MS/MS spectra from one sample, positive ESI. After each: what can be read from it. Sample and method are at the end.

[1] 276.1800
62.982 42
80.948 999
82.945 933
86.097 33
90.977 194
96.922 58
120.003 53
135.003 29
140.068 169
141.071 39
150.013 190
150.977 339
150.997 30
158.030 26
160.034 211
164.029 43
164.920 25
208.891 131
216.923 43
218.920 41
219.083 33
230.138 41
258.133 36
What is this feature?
Likely inorganic or metal-containing ion. A better scan would help confirm this. Elutes at 18 s.

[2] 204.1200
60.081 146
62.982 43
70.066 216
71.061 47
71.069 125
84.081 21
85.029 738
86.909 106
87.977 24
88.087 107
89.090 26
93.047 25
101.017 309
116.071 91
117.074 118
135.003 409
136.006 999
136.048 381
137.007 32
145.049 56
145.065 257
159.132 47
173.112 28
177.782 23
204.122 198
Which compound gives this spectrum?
Ion formula probably C9H18NO4+. Elutes at 18 s.

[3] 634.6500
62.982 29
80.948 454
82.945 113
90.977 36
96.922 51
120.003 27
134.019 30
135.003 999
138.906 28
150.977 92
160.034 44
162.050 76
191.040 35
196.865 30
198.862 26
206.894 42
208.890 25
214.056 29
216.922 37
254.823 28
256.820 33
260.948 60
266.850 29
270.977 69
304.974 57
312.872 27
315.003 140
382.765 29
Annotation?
Likely inorganic or metal-containing ion. Elutes at 19 s.

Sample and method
Sample origin: Papio
Acquired on: Q Exactive
Preparation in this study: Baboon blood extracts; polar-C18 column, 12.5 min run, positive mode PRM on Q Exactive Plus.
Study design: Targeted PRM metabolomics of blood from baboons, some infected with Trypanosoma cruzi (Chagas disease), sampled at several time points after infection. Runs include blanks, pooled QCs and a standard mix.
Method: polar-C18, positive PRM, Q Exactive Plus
Material: blood
Data set: Massive UTEP BB Pos PRM 04192019
